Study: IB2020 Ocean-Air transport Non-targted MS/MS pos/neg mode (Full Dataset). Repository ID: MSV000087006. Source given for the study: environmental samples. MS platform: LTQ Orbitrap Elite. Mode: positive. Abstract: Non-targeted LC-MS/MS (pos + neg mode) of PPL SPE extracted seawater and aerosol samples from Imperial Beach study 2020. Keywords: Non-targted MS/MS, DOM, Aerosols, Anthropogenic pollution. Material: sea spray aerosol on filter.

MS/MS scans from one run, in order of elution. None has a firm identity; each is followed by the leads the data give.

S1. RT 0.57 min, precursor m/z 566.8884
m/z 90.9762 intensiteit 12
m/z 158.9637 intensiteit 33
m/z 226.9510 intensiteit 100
Likely inorganic or metal-containing ion. Confidence 0.80.

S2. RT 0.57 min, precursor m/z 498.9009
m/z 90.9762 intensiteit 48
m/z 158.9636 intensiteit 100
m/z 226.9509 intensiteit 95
Reads as salt cluster ion (C7H3O10F6Na6+). Confidence 0.96.

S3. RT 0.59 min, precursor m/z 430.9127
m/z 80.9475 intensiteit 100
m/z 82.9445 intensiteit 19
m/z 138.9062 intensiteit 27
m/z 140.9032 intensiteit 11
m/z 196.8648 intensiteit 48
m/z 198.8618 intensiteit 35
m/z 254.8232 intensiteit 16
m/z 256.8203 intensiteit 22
Likely inorganic or metal-containing ion. Confidence 0.80.

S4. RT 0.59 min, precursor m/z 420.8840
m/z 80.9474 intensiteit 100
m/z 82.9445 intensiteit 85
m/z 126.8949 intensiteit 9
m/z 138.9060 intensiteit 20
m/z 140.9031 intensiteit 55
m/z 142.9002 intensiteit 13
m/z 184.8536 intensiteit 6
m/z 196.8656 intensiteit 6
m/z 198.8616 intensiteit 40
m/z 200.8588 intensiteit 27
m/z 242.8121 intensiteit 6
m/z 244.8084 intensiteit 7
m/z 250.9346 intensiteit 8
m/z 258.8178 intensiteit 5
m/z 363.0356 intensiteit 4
Likely inorganic or metal-containing ion. Confidence 0.80.

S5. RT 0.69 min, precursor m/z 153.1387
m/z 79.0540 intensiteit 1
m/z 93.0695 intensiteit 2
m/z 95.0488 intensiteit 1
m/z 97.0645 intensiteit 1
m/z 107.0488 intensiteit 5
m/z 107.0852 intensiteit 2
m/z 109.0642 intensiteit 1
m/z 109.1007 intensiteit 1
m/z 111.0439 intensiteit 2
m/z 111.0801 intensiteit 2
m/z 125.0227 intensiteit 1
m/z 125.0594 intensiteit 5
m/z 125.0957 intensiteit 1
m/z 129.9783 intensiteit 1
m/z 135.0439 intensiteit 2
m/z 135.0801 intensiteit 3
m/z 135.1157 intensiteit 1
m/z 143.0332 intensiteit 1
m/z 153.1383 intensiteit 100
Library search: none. No formula scored well. Small ions: 109.1007 C8H13+, 107.0852 C8H11+, 93.0695 C7H9+, 79.0540 C6H7+.

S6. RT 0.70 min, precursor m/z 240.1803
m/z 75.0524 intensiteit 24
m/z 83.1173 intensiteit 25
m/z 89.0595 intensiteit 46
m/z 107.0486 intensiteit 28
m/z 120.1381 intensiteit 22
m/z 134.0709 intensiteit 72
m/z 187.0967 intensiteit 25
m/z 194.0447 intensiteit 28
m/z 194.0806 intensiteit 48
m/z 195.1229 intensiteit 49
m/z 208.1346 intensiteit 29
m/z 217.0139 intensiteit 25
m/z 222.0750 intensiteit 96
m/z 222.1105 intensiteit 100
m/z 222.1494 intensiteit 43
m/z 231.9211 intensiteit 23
Ion formula C10H26NO5+; adduct and structure open. A better scan would help confirm this.

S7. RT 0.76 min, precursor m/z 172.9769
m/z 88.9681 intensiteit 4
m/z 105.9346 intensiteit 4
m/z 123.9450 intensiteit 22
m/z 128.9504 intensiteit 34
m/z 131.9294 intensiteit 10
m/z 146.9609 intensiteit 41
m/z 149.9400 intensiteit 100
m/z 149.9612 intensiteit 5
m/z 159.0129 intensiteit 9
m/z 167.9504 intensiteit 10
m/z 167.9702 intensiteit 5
Likely inorganic or metal-containing ion. Confidence 0.80.

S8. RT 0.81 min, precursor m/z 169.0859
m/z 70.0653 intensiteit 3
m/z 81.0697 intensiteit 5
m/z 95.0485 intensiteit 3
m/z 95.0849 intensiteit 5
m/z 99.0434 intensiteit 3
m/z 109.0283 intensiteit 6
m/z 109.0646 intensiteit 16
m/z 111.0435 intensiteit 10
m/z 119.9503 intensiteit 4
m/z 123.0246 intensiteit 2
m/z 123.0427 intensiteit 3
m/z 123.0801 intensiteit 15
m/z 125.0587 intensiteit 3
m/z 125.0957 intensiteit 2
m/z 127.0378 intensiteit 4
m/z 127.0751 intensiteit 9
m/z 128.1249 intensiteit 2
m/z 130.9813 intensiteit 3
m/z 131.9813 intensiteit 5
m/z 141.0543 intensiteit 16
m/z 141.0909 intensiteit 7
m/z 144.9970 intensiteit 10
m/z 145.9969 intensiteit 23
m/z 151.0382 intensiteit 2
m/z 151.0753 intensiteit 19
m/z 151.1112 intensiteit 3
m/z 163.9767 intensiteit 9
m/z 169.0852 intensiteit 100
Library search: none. No formula scored well. Precursor loses H2O to 151.0753, C2H4 to 141.0543, CH2O2 to 123.0801, C2H4O2 to 109.0646. Small ions: 151.0753 C9H11O2+, 141.0909 C8H13O2+, 141.0543 C7H9O3+, 127.0751 C7H11O2+, 125.0957 C8H13O+, 123.0801 C8H11O+, 111.0435 C6H7O2+, 109.0646 C7H9O+, 109.0283 C6H5O2+, 95.0849 C7H11+, 81.0697 C6H9+.

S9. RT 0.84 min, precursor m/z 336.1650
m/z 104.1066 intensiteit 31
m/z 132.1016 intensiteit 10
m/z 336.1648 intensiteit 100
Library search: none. Tentative formulas, best first: C14H26NO8+ (93% of fragment height). Small ions: 132.1016 C6H14NO2+, 104.1066 C5H14NO+.

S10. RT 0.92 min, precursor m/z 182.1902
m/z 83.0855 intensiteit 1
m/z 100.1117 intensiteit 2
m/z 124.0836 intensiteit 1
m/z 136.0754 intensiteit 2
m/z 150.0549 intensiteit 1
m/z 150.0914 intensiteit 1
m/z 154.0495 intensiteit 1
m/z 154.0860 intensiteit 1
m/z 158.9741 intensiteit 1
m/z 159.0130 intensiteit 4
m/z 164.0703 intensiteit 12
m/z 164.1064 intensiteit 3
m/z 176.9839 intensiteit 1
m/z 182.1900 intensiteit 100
Ion formula probably C12H24N+.

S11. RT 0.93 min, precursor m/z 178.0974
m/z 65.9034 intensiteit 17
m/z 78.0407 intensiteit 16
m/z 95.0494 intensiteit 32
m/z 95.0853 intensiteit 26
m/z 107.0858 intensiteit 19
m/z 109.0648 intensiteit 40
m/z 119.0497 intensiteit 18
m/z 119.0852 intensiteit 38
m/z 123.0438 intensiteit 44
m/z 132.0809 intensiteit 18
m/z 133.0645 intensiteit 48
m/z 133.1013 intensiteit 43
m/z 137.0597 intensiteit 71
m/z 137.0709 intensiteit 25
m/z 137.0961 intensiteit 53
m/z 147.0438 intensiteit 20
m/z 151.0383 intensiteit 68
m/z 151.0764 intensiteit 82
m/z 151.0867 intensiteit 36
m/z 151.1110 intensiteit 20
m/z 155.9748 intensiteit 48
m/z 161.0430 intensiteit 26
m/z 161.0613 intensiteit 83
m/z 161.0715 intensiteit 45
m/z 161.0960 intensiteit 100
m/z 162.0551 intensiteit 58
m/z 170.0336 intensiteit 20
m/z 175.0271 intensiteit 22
Ion formula C9H12N3O+; adduct and structure open. A better scan would help confirm this.

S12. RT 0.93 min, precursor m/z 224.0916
m/z 134.0599 intensiteit 2 "C8H8NO+ (loss of C3H6O3)"
m/z 134.0965 intensiteit 2 "C9H12N+ (loss of C2H2O4)"
m/z 136.0757 intensiteit 2 "C8H10NO+ (loss of C3H4O3)"
m/z 148.0757 intensiteit 4 "C9H10NO+ (loss of C2H4O3)"
m/z 152.0704 intensiteit 2 "C8H10NO2+ (loss of C3H4O2)"
m/z 155.9744 intensiteit 3
m/z 156.9828 intensiteit 2
m/z 160.0868 intensiteit 2
m/z 162.0910 intensiteit 2 "C10H12NO+ (loss of CH2O3)"
m/z 164.0695 intensiteit 3 "C9H10NO2+ (loss of C2H4O2)"
m/z 165.0544 intensiteit 1 "C9H9O3+ (loss of C2H5NO)"
m/z 166.0859 intensiteit 4 "C9H12NO2+ (loss of C2H2O2)"
m/z 174.9940 intensiteit 1
m/z 177.9558 intensiteit 3
m/z 178.0502 intensiteit 2 "C9H8NO3+ (loss of C2H6O)"
m/z 178.0860 intensiteit 10 "C10H12NO2+ (loss of CH2O2)"
m/z 180.0650 intensiteit 1 "C9H10NO3+ (loss of C2H4O)"
m/z 180.1021 intensiteit 2 "C10H14NO2+ (loss of CO2)"
m/z 182.0809 intensiteit 2 "C9H12NO3+ (loss of C2H2O)"
m/z 188.1073 intensiteit 2
m/z 194.1007 intensiteit 2
m/z 196.0609 intensiteit 2 "C9H10NO4+ (loss of C2H4)"
m/z 196.0971 intensiteit 2 "C10H14NO3+ (loss of CO)"
m/z 200.9712 intensiteit 5
m/z 206.0453 intensiteit 4
m/z 206.0807 intensiteit 33 "C11H12NO3+ (loss of H2O)"
m/z 206.1167 intensiteit 11
m/z 224.0905 intensiteit 100 "precursor"
Likely formula C11H13NO4 ([M+H]+, ion C11H14NO4+). Confidence 0.72.

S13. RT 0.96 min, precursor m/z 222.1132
m/z 74.0604 intensiteit 1 "C3H8NO+ (loss of C9H8O2)"
m/z 143.0343 intensiteit 1
m/z 146.1173 intensiteit 5
m/z 162.0912 intensiteit 1 "C10H12NO+ (loss of C2H4O2)"
m/z 176.0703 intensiteit 1 "C10H10NO2+ (loss of C2H6O)"
m/z 176.1060 intensiteit 4 "C11H14NO+ (loss of CH2O2)"
m/z 194.0831 intensiteit 1
m/z 204.0646 intensiteit 2
m/z 204.1013 intensiteit 15 "C12H14NO2+ (loss of H2O)"
m/z 222.1112 intensiteit 100 "precursor"
Likely formula C12H15NO3 ([M+H]+, ion C12H16NO3+). Confidence 0.84.

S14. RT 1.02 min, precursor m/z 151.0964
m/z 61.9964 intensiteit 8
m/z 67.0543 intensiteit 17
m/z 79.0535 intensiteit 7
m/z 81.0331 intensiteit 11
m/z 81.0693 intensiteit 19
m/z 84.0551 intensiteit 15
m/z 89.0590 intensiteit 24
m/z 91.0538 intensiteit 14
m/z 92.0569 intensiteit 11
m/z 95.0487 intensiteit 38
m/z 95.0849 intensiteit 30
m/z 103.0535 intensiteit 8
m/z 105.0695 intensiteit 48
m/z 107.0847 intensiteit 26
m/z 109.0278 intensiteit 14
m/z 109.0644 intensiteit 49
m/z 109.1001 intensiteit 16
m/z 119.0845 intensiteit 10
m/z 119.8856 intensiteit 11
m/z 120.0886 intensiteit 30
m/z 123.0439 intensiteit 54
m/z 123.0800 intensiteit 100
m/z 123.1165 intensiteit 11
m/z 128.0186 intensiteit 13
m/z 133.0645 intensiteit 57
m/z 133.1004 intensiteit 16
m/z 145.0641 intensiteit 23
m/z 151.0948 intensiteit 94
Ion formula C6H15O4+; adduct and structure open. A better scan would help confirm this.

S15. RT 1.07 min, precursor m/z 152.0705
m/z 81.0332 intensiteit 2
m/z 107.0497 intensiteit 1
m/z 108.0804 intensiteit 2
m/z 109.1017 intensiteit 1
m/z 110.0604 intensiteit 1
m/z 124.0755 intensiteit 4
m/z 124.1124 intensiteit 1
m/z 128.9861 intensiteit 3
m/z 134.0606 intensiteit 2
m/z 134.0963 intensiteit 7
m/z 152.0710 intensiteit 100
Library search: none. No formula scored well. Precursor loses H2O to 134.0606, CO to 124.0755, C2H2O to 110.0604, CO2 to 108.0804. Small ions: 124.0755 C7H10NO+, 110.0604 C6H8NO+, 108.0804 C7H10N+, 81.0332 C5H5O+.

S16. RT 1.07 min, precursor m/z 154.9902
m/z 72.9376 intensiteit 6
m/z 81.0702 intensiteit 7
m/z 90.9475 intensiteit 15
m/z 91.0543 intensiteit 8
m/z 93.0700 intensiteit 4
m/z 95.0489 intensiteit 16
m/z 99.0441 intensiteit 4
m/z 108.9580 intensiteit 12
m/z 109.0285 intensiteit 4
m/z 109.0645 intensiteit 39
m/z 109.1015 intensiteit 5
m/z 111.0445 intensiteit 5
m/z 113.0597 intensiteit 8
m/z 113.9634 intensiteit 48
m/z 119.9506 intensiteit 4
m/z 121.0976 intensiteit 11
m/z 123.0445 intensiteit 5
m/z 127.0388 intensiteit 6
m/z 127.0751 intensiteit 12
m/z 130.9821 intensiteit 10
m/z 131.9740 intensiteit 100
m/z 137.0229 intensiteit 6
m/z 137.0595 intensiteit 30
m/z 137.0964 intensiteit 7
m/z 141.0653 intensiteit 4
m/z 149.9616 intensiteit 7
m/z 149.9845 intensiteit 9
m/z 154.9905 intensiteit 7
Likely inorganic or metal-containing ion. Confidence 0.80.

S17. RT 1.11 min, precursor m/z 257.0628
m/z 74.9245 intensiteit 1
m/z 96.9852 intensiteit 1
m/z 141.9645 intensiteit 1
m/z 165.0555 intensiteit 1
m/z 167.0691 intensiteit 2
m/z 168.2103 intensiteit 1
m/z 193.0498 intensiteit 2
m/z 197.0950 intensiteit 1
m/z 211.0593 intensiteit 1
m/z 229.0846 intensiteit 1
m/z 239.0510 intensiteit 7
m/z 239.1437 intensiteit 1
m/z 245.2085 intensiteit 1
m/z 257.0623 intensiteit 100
Ion formula probably C9H14NaO7+.

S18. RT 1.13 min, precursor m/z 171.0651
m/z 65.0325 intensiteit 3
m/z 81.0696 intensiteit 3 "C6H9+ (loss of C2H2O4)"
m/z 83.0490 intensiteit 7 "C5H7O+ (loss of C3H4O3)"
m/z 89.0703 intensiteit 10
m/z 97.0645 intensiteit 3 "C6H9O+ (loss of C2H2O3)"
m/z 107.0493 intensiteit 5 "C7H7O+ (loss of CH2O2 + H2O)"
m/z 107.0844 intensiteit 3
m/z 111.0437 intensiteit 36 "C6H7O2+ (loss of C2H4O2)"
m/z 111.0795 intensiteit 4
m/z 112.0751 intensiteit 5
m/z 115.0379 intensiteit 7 "C5H7O3+ (loss of C3H4O)"
m/z 115.0540 intensiteit 3
m/z 125.0593 intensiteit 19 "C7H9O2+ (loss of CH2O2)"
m/z 125.0957 intensiteit 7
m/z 129.0541 intensiteit 6 "C6H9O3+ (loss of C2H2O)"
m/z 133.0025 intensiteit 3
m/z 133.8275 intensiteit 3
m/z 134.9327 intensiteit 3
m/z 135.0435 intensiteit 8 "C8H7O2+ (loss of 2 H2O)"
m/z 139.0377 intensiteit 4 "C7H7O3+ (loss of CH4O)"
m/z 143.0845 intensiteit 3
m/z 147.9445 intensiteit 9
m/z 147.9690 intensiteit 14
m/z 153.0545 intensiteit 24 "C8H9O3+ (loss of H2O)"
m/z 153.0913 intensiteit 11
m/z 156.0934 intensiteit 6
m/z 165.9795 intensiteit 6
m/z 171.0645 intensiteit 100 "precursor"
Likely formula C8H10O4 ([M+H]+, ion C8H11O4+). Confidence 0.84.

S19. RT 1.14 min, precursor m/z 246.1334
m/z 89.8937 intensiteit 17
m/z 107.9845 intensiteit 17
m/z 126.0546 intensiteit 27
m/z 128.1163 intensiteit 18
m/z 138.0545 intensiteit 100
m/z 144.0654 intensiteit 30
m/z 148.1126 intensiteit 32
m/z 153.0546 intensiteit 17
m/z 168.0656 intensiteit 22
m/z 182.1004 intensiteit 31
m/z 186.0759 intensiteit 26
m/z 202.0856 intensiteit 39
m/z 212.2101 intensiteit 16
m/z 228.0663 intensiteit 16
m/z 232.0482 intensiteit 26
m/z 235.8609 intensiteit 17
Ion formula probably C11H20NO5+.
